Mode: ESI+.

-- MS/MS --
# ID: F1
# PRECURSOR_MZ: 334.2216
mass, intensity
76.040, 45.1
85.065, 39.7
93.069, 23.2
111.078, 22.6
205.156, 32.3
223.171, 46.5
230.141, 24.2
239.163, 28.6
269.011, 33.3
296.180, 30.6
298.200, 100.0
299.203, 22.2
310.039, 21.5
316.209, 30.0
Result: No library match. No formula scored well. Losses from the precursor: 2 H2O to 298.200. By mass alone: 93.069 C7H9+, 85.065 C5H9O+. It comes off at 92 s.

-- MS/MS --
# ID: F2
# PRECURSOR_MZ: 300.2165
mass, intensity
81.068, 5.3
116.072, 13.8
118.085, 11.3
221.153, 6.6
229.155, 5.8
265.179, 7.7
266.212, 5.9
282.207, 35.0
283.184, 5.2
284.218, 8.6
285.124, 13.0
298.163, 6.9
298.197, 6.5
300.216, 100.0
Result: Ion formula probably C16H30NO4+. It comes off at 96 s.

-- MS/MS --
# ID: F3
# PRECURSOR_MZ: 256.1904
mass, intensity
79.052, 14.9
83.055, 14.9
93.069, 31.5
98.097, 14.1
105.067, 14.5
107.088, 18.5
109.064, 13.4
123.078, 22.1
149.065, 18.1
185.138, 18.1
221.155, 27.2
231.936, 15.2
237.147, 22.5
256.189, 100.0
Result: Ion formula probably C14H26NO3+. Some main peaks are unassigned, so the spectrum may be mixed. It comes off at 106 s.

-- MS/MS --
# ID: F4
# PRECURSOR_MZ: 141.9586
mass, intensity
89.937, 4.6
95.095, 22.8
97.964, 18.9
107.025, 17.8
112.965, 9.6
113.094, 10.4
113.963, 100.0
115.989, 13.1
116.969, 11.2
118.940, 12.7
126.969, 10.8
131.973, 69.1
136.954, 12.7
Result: Likely inorganic or metal-containing ion. Confidence 0.80. It comes off at 110 s.

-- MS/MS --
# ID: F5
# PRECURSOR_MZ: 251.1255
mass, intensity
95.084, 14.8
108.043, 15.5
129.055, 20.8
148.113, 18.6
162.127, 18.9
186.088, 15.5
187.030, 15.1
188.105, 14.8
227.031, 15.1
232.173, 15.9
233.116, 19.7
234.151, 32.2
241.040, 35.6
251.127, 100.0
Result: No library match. No formula scored well. Losses from the precursor: H2O to 233.116. It comes off at 112 s.

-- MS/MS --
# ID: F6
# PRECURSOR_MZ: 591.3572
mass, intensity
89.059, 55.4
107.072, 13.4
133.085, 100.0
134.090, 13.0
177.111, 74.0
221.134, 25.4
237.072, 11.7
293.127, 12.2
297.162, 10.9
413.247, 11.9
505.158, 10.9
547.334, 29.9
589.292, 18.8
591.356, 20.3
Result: [M+H]+ of C26H54O14, probably HO-PEG13-OH, OCCOCCOCCOCCOCCOCCOCCOCCOCCOCCOCCOCCOCCO. Confidence 0.83. It comes off at 115 s.
Structure candidates for C26H54O14 [M+H]+, most likely first: HO-PEG13-OH, OCCOCCOCCOCCOCCOCCOCCOCCOCCOCCOCCOCCOCCO: 83%; not listed: 17%
Peak assignments: 89.059: C4H9O2+ (*CCOCCO); 133.085: C6H13O3+ (*CCOCCOCCO); 177.111: C8H17O4+ (*CCOCCOCCOCCO); 297.162: C23H21+; 591.356: C26H55O14+ (precursor)

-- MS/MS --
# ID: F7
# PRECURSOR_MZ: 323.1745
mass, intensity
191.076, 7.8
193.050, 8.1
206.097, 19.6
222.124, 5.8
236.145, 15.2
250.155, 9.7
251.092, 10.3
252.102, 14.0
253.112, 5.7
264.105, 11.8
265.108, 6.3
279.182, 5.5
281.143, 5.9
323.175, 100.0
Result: The ion is C20H23N2O2+. It comes off at 117 s.

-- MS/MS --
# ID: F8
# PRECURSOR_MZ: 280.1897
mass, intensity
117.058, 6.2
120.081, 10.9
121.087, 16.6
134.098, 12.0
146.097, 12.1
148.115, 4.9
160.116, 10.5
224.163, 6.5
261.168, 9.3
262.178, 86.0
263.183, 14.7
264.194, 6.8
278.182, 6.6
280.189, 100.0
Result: Ion formula probably C16H26NO3+. Confidence 0.72. It comes off at 121 s.
Peak assignments: 120.081: C8H10N+; 121.087: C8H11N+•; 146.097: C10H12N+; 224.163: C13H22NO2+ (C3H4O lost); 262.178: C16H24NO2+ (H2O lost); 280.189: C16H26NO3+ (precursor)

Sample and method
Organism: Homo sapiens
Acquired on: maXis
Sample: treatment: diet with more than 30 types of plants; method: maXis QTOF LC-MS
Data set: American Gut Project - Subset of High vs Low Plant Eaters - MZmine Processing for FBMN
